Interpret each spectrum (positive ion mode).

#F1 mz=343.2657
pic 55.0550 / 0.091 (C4H7+)
pic 57.0707 / 0.047 (C4H9+)
pic 67.0550 / 0.112 (C5H7+)
pic 69.0706 / 0.087 (C5H9+)
pic 71.0861 / 0.036
pic 77.0059 / 0.110 (C2H5OS+)
pic 81.0706 / 0.179 (C6H9+)
pic 83.0860 / 0.055 (C6H11+)
pic 95.0164 / 1.000 (C2H7O2S+)
pic 95.0859 / 0.220 (C7H11+)
pic 97.1017 / 0.047 (C7H13+)
pic 107.0862 / 0.036
pic 109.1015 / 0.129 (C8H13+)
pic 113.0959 / 0.027
pic 117.0372 / 0.048 (C5H9OS+)
pic 123.1170 / 0.051 (C9H15+)
pic 198.0807 / 0.028
pic 244.7315 / 0.029
pic 251.2740 / 0.027
pic 325.2559 / 0.322
pic 326.2604 / 0.046
pic 343.2688 / 0.066 (C20H39O2S+ (precursor))
Result: Tentative composition C20H39O2S+. Confidence 0.62. Retention time: 145 s.
Structure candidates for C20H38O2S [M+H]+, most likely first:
- 16% CCCCCC=CCC=CCCCCCCCCS(=O)CCO (in silico)
- 84% something else

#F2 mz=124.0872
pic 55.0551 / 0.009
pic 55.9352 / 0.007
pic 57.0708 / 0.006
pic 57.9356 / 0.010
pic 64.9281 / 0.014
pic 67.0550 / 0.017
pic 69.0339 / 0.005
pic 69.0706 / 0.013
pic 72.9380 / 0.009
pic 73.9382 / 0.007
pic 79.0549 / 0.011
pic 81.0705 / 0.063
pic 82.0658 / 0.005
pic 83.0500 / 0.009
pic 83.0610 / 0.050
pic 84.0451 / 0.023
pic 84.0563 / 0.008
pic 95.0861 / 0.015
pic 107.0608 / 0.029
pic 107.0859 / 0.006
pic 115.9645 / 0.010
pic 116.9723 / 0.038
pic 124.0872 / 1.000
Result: Composition C6H10N3+; not identified further. Retention time: 150 s.

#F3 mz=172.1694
pic 55.0550 / 0.030 (C4H7+)
pic 57.0706 / 0.074 (C4H9+)
pic 64.9890 / 0.021
pic 69.0704 / 0.074 (C5H9+)
pic 71.0863 / 0.028 (C5H11+)
pic 72.0453 / 0.039 (C3H6NO+)
pic 74.0606 / 0.037 (C3H8NO+)
pic 88.0764 / 0.170 (C4H10NO+)
pic 89.0714 / 0.079
pic 90.9039 / 0.060
pic 100.1128 / 0.044 (C6H14N+)
pic 102.0917 / 0.121 (C5H12NO+)
pic 116.1073 / 0.045 (C6H14NO+)
pic 130.1225 / 0.025 (C7H16NO+)
pic 131.0858 / 0.036
pic 131.9304 / 0.033
pic 145.1011 / 0.083
pic 148.9774 / 0.051
pic 149.9404 / 0.226
pic 167.9513 / 0.024
pic 172.1695 / 1.000 (C10H22NO+ (precursor))
Result: Likely formula C10H21NO ([M+H]+, ion C10H22NO+). Confidence 0.95. Retention time: 143 s.
Structure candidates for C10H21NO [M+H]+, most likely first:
- 49% Decanamide, CCCCCCCCCC(N)=O
- 51% something else

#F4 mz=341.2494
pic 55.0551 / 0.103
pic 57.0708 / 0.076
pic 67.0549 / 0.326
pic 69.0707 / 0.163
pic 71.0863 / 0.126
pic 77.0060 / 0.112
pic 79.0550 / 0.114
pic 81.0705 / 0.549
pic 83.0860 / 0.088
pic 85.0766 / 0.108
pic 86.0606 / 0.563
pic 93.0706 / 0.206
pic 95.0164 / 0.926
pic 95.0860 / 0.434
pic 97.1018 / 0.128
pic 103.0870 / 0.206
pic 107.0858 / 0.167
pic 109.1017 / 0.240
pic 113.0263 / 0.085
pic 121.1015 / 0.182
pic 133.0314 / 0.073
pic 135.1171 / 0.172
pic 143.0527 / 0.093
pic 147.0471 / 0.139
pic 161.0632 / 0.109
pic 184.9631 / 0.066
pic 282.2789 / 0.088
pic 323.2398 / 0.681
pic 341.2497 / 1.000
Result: Losses from the precursor: H2O to 323.2398. Fragments with one fitting formula: 135.1171 C10H15+, 121.1015 C9H13+, 109.1017 C8H13+, 107.0858 C8H11+, 103.0870 C4H11N2O+, 97.1018 C7H13+, 95.0860 C7H11+, 93.0706 C7H9+, 86.0606 C4H8NO+, 85.0766 C4H9N2+, 83.0860 C6H11+, 81.0705 C6H9+, 79.0550 C6H7+, 71.0863 C5H11+, 69.0707 C5H9+, 67.0549 C5H7+. Retention time: 147 s.

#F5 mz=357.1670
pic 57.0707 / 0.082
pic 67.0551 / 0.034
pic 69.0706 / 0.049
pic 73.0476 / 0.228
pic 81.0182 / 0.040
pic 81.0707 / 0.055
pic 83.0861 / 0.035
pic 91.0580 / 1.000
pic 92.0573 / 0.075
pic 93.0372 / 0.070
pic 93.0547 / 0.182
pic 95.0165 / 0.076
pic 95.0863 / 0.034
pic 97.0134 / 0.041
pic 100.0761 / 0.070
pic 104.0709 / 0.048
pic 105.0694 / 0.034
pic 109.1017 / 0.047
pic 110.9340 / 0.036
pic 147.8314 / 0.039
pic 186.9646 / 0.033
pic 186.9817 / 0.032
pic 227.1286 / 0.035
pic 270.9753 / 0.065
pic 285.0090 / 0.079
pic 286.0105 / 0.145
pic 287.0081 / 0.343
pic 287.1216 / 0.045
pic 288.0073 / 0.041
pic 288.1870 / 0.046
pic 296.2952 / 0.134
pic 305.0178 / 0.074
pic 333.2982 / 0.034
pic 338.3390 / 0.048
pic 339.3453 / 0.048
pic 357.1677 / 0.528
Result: Fragments with one fitting formula: 100.0761 C5H10NO+, 93.0547 C3H9O3+, 81.0707 C6H9+. Retention time: 155 s.

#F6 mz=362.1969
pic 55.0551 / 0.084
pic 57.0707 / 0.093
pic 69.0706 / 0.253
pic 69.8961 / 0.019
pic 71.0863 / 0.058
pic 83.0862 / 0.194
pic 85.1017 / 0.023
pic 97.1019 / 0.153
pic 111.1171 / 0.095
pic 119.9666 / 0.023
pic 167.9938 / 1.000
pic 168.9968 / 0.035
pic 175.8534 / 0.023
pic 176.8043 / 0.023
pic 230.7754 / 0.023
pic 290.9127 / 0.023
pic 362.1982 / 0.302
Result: Fragments with one fitting formula: 111.1171 C8H15+, 97.1019 C7H13+, 83.0862 C6H11+, 71.0863 C5H11+, 69.0706 C5H9+, 57.0707 C4H9+. Ranked ion formulas (unconfirmed): C20H28NO5+ 0.43. Retention time: 150 s.

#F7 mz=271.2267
pic 57.0707 / 1.000 (C4H9+)
pic 59.0224 / 0.337
pic 71.0863 / 0.508 (C5H11+)
pic 107.0862 / 0.605 (C8H11+)
pic 109.1020 / 0.479 (C8H13+)
pic 112.0741 / 0.485
pic 254.1138 / 0.706
Result: Tentative composition C16H31O3+. Confidence 0.56. Retention time: 153 s.

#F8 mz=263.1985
pic 57.0707 / 0.096 (C4H9+)
pic 67.0551 / 0.146 (C5H7+)
pic 69.0706 / 0.114 (C5H9+)
pic 71.0866 / 0.076 (C5H11+)
pic 81.0705 / 0.195 (C6H9+)
pic 83.0860 / 0.044 (C6H11+)
pic 90.0854 / 0.038
pic 91.0547 / 0.049 (C7H7+)
pic 93.0705 / 0.103 (C7H9+)
pic 95.0862 / 0.238 (C7H11+)
pic 97.1015 / 0.045 (C7H13+)
pic 105.0706 / 0.045 (C8H9+)
pic 107.0862 / 0.078 (C8H11+)
pic 109.1017 / 0.238 (C8H13+)
pic 119.0860 / 0.111 (C9H11+)
pic 121.1018 / 0.160 (C9H13+)
pic 123.1168 / 0.247 (C9H15+)
pic 133.1013 / 0.054 (C10H13+)
pic 135.1175 / 0.083 (C10H15+)
pic 147.1171 / 0.097
pic 149.1327 / 0.094 (C11H17+)
pic 151.1485 / 0.041 (C11H19+)
pic 175.1489 / 0.051 (C13H19+)
pic 219.1735 / 0.046 (C13H24NaO+)
pic 225.0433 / 0.055
pic 240.1952 / 0.044
pic 245.2263 / 0.234
pic 263.1987 / 1.000 (C15H28NaO2+ (precursor))
Result: Tentative composition C15H28NaO2+. This ion alone may not settle the call. Confidence 0.55. Retention time: 153 s.

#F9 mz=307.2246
pic 67.0550 / 0.024
pic 83.0864 / 0.027
pic 85.0655 / 0.019
pic 91.0432 / 0.020
pic 95.0861 / 0.023
pic 108.9717 / 0.020
pic 109.1011 / 0.024
pic 167.9939 / 0.035
pic 171.0137 / 0.027
pic 172.9007 / 0.024
pic 219.1736 / 0.023
pic 249.1567 / 0.049
pic 249.1827 / 0.742 (C14H26NaO2+)
pic 250.1849 / 0.055
pic 307.2244 / 1.000 (C17H32NaO3+ (precursor))
Result: Tentative composition C17H32NaO3+. Confidence 0.58. Retention time: 146 s.

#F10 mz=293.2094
pic 55.0552 / 0.100 (C4H7+)
pic 57.0343 / 0.117 (C3H5O+)
pic 57.0707 / 0.251 (C4H9+)
pic 67.0551 / 0.237 (C5H7+)
pic 69.0707 / 0.244 (C5H9+)
pic 71.0862 / 0.209 (C5H11+)
pic 79.0550 / 0.201 (C6H7+)
pic 81.0705 / 0.443 (C6H9+)
pic 83.0500 / 0.085 (C5H7O+)
pic 83.0861 / 0.164 (C6H11+)
pic 85.0653 / 0.129 (C5H9O+)
pic 93.0705 / 0.169 (C7H9+)
pic 95.0495 / 0.151 (C6H7O+)
pic 95.0863 / 0.392 (C7H11+)
pic 97.0654 / 0.102 (C6H9O+)
pic 99.0809 / 0.123 (C6H11O+)
pic 105.0703 / 0.148 (C8H9+)
pic 107.0501 / 0.088 (C7H7O+)
pic 107.0859 / 0.219 (C8H11+)
pic 109.0650 / 0.069 (C7H9O+)
pic 109.1015 / 0.253 (C8H13+)
pic 111.0810 / 0.089 (C7H11O+)
pic 119.0857 / 0.130 (C9H11+)
pic 121.1014 / 0.262 (C9H13+)
pic 123.0809 / 0.163 (C8H11O+)
pic 123.1170 / 0.084 (C9H15+)
pic 125.0968 / 0.069 (C8H13O+)
pic 133.1010 / 0.181 (C10H13+)
pic 135.1168 / 0.168 (C10H15+)
pic 137.0963 / 0.142 (C9H13O+)
pic 147.1164 / 0.132 (C11H15+)
pic 149.1324 / 0.106 (C11H17+)
pic 151.1114 / 0.099 (C10H15O+)
pic 267.2352 / 0.070
pic 277.2164 / 1.000
pic 278.2198 / 0.088
Result: Composition C18H29O3+; not identified further. Confidence 1.00. Retention time: 148 s.

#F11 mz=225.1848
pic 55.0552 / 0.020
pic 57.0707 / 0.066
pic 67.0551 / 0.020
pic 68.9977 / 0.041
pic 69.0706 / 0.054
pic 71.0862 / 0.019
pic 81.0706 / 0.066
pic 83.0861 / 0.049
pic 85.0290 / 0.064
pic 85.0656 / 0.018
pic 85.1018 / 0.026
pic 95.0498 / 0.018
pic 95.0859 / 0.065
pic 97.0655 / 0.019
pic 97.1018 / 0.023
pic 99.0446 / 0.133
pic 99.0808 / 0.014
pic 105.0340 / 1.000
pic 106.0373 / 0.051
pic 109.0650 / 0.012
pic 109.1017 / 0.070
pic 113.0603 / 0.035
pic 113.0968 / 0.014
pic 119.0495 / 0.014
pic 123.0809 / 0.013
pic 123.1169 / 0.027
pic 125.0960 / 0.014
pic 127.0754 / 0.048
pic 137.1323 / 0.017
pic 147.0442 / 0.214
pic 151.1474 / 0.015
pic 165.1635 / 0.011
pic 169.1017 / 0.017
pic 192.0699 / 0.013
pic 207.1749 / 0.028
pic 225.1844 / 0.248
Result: Composition C14H25O2+; not identified further. Retention time: 155 s.

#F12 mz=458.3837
pic 55.0550 / 0.279 (C4H7+)
pic 57.0708 / 0.019
pic 69.0705 / 0.065 (C5H9+)
pic 71.0862 / 0.044 (C5H11+)
pic 83.0861 / 0.819 (C6H11+)
pic 84.0895 / 0.031
pic 85.1017 / 0.029
pic 87.0471 / 0.018
pic 89.0604 / 0.078
pic 100.1126 / 1.000 (C6H14N+)
pic 101.1159 / 0.027
pic 107.0857 / 0.022
pic 109.1018 / 0.031
pic 118.1230 / 0.338 (C6H16NO+)
pic 121.0653 / 0.043 (C8H9O+)
pic 133.0859 / 0.038
pic 135.1171 / 0.053 (C10H15+)
pic 144.1018 / 0.042 (C7H14NO2+)
pic 153.1275 / 0.121 (C10H17O+)
pic 171.0133 / 0.040
pic 171.1381 / 0.027
pic 252.2327 / 0.048 (C16H30NO+)
pic 253.2159 / 0.051
pic 270.2426 / 0.347
pic 271.2447 / 0.044
pic 288.2531 / 0.079
pic 315.1825 / 0.029
pic 458.3847 / 0.329 (C26H52NO5+ (precursor))
Result: Tentative composition C26H52NO5+. Confidence 0.81. Retention time: 157 s.

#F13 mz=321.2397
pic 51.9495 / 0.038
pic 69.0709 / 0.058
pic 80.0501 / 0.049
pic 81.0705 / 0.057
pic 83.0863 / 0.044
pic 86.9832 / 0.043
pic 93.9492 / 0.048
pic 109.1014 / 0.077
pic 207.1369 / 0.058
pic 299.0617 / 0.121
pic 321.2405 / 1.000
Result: Tentative composition C18H34NaO3+. Retention time: 147 s.

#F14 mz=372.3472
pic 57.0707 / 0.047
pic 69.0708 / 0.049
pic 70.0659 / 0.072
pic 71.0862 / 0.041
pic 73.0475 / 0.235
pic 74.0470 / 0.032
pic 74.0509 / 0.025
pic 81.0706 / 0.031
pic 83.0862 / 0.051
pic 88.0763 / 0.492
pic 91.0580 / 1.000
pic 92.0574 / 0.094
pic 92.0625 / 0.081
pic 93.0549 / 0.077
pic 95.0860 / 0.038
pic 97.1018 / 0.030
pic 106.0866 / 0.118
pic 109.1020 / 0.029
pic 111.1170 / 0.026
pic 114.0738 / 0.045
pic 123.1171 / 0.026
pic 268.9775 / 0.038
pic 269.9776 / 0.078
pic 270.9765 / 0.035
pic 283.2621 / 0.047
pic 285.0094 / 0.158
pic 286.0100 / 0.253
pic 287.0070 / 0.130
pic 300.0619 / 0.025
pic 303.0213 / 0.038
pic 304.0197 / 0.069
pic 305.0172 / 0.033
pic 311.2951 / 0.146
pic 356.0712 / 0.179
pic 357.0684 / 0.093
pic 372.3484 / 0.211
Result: Likely formula C22H45NO3 ([M+H]+, ion C22H46NO3+). Some main peaks are unassigned, so the spectrum may be mixed. Retention time: 154 s.

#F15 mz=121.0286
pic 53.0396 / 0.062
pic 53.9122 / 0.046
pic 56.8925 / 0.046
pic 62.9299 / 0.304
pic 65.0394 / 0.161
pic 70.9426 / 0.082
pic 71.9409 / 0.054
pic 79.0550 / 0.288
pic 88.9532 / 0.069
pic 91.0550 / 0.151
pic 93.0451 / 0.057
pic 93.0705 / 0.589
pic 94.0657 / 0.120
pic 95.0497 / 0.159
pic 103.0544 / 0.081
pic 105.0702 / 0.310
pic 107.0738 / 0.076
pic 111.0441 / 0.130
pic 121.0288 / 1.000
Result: Composition C7H5O2+; not identified further. Retention time: 157 s.

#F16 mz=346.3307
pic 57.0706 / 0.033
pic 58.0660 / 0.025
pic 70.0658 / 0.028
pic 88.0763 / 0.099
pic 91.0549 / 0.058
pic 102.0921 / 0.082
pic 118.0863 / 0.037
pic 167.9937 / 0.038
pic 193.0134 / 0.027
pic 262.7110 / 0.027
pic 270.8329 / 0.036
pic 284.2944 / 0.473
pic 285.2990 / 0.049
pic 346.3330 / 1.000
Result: Tentative composition C20H44NO3+. This spectrum alone may not be enough to confirm it. Retention time: 146 s.

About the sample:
Source given for the study: Rattus norvegicus
Acquired on: Q Exactive
Study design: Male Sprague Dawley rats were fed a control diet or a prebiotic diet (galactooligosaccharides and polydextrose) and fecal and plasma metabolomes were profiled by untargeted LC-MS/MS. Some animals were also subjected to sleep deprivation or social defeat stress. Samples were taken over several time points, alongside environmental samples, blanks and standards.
Sample: method: wash method
Data set: ONR Primary - Stool and Plasma
Keywords: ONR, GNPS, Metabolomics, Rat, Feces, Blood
